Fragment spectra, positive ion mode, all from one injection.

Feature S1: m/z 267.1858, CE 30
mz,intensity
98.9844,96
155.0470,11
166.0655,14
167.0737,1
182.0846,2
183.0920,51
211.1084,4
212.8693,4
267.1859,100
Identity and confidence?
C18H23N2+; most likely C18H22N2 as [M+H]+. No structure assigned. RT = 1.1 min

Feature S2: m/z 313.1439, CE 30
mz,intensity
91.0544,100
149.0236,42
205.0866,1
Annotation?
Benzyl butyl phthalate, CCCCOC(=O)c1ccccc1C(=O)OCc1ccccc1 or a close isomer (C19H20O4, [M+H]+). Confidence 0.97. RT = 1.1 min.
Peaks:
  149.0236 C8H5O3+
  91.0544 C7H7+
Chance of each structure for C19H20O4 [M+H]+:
  Benzyl butyl phthalate, CCCCOC(=O)c1ccccc1C(=O)OCc1ccccc1 (0.97)
  something else (0.03)

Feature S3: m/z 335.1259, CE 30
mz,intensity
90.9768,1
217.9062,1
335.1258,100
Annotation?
Composition C19H20NaO4+; not identified further. This ion alone may not settle the call. RT = 1.1 min

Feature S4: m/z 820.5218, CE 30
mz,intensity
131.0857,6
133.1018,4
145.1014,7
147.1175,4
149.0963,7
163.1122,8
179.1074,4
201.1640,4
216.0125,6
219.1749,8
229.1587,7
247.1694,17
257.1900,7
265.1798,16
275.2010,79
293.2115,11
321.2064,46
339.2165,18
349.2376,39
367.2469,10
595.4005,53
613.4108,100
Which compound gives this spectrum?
Tentatively arabidopside B, CCC=CCC1C(=O)C=CC1CCCCCCCC(=O)OCC(COC1OC(CO)C(O)C(O)C1O)OC(=O)CCCCCCCC1C=CC(=O)C1CC=CCC or a related isomer (C45H70O12, [M+NH4]+). Confidence 0.51. RT = 1.2 min.
Peaks:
  613.4108 C37H57O7+
  595.4005 C37H55O6+
  349.2376 C21H33O4+
  339.2165 C19H31O5+
  321.2064 C19H29O4+
  293.2115 C18H29O3+
  275.2010 C18H27O2+
  265.1798 C16H25O3+
  257.1900 C18H25O+
  247.1694 C16H23O2+
  229.1587 C16H21O+
  219.1749 C15H23O+
  201.1640 C15H21+
  179.1074 C11H15O2+
  163.1122 C11H15O+
  149.0963 C10H13O+
  147.1175 C11H15+
  145.1014 C11H13+
  131.0857 C10H11+

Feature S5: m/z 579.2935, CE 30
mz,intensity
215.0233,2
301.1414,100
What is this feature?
Composition C32H44NaO8+; not identified further. This scan alone may not settle the call. Confidence 0.92. RT = 1.2 min.
Peaks:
  301.1414 C16H22NaO4+

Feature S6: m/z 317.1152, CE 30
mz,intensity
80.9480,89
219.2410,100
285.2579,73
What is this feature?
Composition C16H22KO4+; not identified further. This ion alone may not settle the call. RT = 1.2 min

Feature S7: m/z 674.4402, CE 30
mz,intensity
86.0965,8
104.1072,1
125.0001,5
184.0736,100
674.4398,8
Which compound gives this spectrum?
Ion formula probably C35H65NO9P+. Confidence 0.90. RT = 1.2 min.
Peaks:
  674.4398 precursor
  184.0736 C5H15NO4P+
  125.0001 C2H6O4P+
  86.0965 C5H12N+

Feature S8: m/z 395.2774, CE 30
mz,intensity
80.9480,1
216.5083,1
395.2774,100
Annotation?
Composition C21H40NaO5+; not identified further. This ion alone may not settle the call. RT = 1.2 min

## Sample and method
Organism: Arabidopsis thaliana
Instrument: Thermo Q Exactive HF hybrid Orbitrap
Sample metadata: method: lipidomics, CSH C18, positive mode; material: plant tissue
Title: Arabidopsis Nit1 knockout metabolomics
